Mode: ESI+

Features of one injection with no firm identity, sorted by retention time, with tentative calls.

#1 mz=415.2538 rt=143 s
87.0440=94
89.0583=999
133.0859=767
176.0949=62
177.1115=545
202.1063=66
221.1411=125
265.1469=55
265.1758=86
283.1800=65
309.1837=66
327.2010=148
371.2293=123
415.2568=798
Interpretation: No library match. No formula scored well. Fragments with one fitting formula: 133.0859 C6H13O3+, 87.0440 C4H7O2+. Possible markers: 133.0859 (polyethylene glycol unit).

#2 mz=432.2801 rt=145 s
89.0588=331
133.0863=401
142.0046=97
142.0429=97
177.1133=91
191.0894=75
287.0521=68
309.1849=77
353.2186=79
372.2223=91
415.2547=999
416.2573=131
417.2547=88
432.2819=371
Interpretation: Best ion formula, uncertain: C18H42NO10+. This ion alone may not settle the call.
Peak assignments: 89.0588 C4H9O2+; 133.0863 C6H13O3+; 372.2223 C15H34NO9+; 415.2547 C18H39O10+; 432.2819 C18H42NO10+ (precursor)

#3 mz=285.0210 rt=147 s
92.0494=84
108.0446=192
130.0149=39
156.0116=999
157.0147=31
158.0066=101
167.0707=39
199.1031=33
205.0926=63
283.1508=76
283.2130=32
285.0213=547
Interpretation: [M+H]+ of C10H9ClN4O2S; best candidate, uncertain: Sulfachloropyridazine, Nc1ccc(S(=O)(=O)Nc2ccc(Cl)nn2)cc1. Class: Benzene and substituted derivatives. This scan alone may not settle the call.
Peak assignments: 92.0494 C6H6N+; 108.0446 C6H6NO+; 156.0116 C6H6NO2S+; 285.0213 C10H10ClN4O2S+ (precursor)
Candidates for C10H9ClN4O2S [M+H]+, with the chance of each: 0.54 Sulfachloropyridazine, Nc1ccc(S(=O)(=O)Nc2ccc(Cl)nn2)cc1; 0.30 Sulfaclozine, Nc1ccc(S(=O)(=O)Nc2cncc(Cl)n2)cc1; 0.05 sulfachlorpyrazine, Nc1ccc(S(=O)(=O)Nc2cnc(Cl)cn2)cc1; 0.11 other

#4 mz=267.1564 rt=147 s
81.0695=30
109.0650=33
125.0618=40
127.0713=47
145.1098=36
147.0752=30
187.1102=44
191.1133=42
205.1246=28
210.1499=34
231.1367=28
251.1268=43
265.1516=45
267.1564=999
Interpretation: Best ion formula, uncertain: C13H24NaO4+. This scan alone may not settle the call.

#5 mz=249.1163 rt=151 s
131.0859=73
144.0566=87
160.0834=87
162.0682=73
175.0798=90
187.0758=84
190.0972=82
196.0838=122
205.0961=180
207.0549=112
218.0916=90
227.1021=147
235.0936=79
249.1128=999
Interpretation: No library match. No formula scored well. Fragments with one fitting formula: 131.0859 C10H11+.

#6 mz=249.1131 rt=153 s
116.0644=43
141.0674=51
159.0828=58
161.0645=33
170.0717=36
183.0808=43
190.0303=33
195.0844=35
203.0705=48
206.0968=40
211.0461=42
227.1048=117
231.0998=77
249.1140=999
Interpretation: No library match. No formula scored well. Precursor loses C2H6O to 203.0705.

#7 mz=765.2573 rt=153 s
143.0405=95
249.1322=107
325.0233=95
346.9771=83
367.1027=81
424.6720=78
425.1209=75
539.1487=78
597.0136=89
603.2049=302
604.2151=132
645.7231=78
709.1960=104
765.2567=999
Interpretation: Ion formula C34H46NaO18+; adduct and structure open.
Peak assignments: 249.1322 C11H21O6+; 325.0233 C6H13O15+; 367.1027 C17H19O9+; 603.2049 C28H36NaO13+; 709.1960 C30H38NaO18+; 765.2567 C34H46NaO18+ (precursor)

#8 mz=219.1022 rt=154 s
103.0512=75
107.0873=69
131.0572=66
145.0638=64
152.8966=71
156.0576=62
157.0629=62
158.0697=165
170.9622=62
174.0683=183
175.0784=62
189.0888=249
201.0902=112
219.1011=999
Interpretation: Best ion formula, uncertain: C13H15O3+.

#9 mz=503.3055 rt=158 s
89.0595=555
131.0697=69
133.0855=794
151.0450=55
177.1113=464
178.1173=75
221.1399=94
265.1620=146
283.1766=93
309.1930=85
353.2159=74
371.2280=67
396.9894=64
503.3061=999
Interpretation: Likely undecaethylene glycol, OCCOCCOCCOCCOCCOCCOCCOCCOCCOCCOCCO (C22H46O12, [M+H]+). Class: Organooxygen compounds. This scan alone may not settle the call.
Peak assignments: 89.0595 C4H9O2+; 131.0697 C6H11O3+; 133.0855 C6H13O3+; 177.1113 C8H17O4+; 353.2159 C16H33O8+; 371.2280 C16H35O9+; 503.3061 C22H47O12+ (precursor)
Candidates for C22H46O12 [M+H]+, with the chance of each: 0.77 undecaethylene glycol, OCCOCCOCCOCCOCCOCCOCCOCCOCCOCCOCCO; 0.23 other

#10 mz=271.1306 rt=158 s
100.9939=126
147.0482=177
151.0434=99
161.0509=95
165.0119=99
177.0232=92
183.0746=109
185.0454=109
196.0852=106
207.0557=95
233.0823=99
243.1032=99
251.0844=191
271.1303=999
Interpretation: Best ion formula, uncertain: C15H20NaO3+. This scan alone may not settle the call.

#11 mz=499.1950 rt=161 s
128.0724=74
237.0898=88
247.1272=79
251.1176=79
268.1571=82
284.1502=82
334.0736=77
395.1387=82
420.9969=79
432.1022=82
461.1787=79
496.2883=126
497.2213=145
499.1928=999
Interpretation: Best ion formula, uncertain: C25H32NaO9+. This scan alone may not settle the call.

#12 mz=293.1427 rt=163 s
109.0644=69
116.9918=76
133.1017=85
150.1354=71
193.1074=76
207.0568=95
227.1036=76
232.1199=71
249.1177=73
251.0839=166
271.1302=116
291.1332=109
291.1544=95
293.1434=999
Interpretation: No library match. No formula scored well. Fragments with one fitting formula: 133.1017 C10H13+.

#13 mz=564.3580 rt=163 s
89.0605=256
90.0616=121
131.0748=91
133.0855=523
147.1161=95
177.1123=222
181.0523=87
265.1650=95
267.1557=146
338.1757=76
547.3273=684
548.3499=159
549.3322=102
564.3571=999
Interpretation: Best ion formula, uncertain: C24H54NO13+.

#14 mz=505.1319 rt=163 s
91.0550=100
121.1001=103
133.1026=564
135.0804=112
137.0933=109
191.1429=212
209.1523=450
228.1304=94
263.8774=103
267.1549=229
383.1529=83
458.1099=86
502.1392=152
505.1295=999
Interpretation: Best ion formula, uncertain: C22H26NaO12+. This scan alone may not settle the call.

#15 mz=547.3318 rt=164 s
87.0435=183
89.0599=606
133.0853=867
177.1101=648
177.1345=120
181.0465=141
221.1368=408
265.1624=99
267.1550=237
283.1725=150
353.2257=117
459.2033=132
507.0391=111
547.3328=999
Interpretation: Likely dodecaethylene glycol, OCCOCCOCCOCCOCCOCCOCCOCCOCCOCCOCCOCCO (C24H50O13, [M+H]+).

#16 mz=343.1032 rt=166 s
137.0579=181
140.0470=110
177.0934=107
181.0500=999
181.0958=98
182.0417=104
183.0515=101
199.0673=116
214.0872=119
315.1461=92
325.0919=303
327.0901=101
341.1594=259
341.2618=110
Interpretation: Ion formula C15H19O9+; adduct and structure open. This scan alone may not settle the call.
Peak assignments: 140.0470 C7H8O3+•; 181.0500 C9H9O4+; 325.0919 C15H17O8+

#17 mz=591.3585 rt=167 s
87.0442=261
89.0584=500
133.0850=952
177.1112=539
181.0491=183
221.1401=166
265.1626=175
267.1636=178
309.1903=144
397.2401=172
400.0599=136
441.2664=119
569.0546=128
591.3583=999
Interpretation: Likely HO-PEG13-OH, OCCOCCOCCOCCOCCOCCOCCOCCOCCOCCOCCOCCOCCO (C26H54O14, [M+H]+). Class: Organooxygen compounds.
Peak assignments: 87.0442 C4H7O2+; 133.0850 C6H13O3+; 177.1112 C8H17O4+; 181.0491 C9H9O4+; 309.1903 C14H29O7+; 591.3583 C26H55O14+ (precursor)
Candidates for C26H54O14 [M+H]+, with the chance of each: 0.85 HO-PEG13-OH, OCCOCCOCCOCCOCCOCCOCCOCCOCCOCCOCCOCCOCCO; 0.15 other

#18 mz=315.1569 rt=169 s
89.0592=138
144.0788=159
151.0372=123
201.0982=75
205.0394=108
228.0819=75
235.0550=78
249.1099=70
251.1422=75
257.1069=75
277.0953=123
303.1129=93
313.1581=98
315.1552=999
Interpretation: Best ion formula, uncertain: C17H24NaO4+. This scan alone may not settle the call.

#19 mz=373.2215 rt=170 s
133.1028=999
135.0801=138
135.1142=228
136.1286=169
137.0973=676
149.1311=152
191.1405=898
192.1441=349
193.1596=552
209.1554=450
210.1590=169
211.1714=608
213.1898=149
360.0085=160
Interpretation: Ion formula C19H33O7+; adduct and structure open. This scan alone may not settle the call. Much of the strong signal is not assigned to this ion.

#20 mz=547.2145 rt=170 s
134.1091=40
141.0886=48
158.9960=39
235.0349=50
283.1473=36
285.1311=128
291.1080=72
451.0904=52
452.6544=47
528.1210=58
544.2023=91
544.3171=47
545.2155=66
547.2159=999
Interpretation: Best ion formula, uncertain: C26H36NaO11+.

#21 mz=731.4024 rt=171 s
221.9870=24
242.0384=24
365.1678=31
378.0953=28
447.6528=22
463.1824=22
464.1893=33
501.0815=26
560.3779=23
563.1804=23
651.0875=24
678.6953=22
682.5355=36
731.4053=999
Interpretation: Best ion formula, uncertain: C31H64NaO17+. This ion alone may not settle the call.

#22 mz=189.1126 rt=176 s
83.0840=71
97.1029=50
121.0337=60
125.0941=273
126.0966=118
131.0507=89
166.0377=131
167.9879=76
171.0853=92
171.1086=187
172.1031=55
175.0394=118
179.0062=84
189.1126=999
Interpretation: Ion formula C9H17O4+; adduct and structure open. This scan alone may not settle the call.

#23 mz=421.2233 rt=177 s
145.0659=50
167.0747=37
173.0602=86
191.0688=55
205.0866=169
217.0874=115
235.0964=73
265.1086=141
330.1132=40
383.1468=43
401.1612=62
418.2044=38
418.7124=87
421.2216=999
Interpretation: Best ion formula, uncertain: C24H29N4O3+.

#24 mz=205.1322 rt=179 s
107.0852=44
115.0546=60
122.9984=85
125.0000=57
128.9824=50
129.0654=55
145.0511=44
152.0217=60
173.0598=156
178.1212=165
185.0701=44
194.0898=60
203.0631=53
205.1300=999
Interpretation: Ion formula C10H18N2NaO+; adduct and structure open. This scan alone may not settle the call.

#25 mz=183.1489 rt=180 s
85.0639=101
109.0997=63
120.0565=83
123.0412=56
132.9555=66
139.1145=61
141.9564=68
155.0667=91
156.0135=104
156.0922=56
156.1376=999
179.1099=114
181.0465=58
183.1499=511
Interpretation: Best ion formula, uncertain: C10H19N2O+.
Peak assignments: 85.0639 C5H9O+; 156.1376 C9H18NO+; 183.1499 C10H19N2O+ (precursor)

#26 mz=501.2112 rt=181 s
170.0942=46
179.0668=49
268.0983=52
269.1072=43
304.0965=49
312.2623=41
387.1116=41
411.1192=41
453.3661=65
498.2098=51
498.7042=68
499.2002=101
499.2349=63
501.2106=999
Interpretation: Best ion formula, uncertain: C25H34NaO9+. This ion alone may not settle the call.

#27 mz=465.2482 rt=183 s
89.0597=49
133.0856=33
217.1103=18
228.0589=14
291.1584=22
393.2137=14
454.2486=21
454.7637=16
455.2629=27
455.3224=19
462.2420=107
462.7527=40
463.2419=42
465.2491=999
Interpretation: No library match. No formula scored well. Fragments with one fitting formula: 133.0856 C6H13O3+, 89.0597 C4H9O2+. Possible markers: 133.0856 (polyethylene glycol unit), 89.0597 (polyethylene glycol unit).

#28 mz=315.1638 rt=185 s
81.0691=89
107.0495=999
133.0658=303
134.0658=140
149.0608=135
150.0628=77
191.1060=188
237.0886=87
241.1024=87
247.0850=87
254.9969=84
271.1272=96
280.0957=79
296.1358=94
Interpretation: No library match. No formula scored well. Fragments with one fitting formula: 107.0495 C7H7O+, 81.0691 C6H9+.

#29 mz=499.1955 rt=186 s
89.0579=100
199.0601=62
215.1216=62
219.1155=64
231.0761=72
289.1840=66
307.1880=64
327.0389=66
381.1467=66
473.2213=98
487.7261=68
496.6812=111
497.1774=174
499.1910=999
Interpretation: Best ion formula, uncertain: C25H32NaO9+. This scan alone may not settle the call.
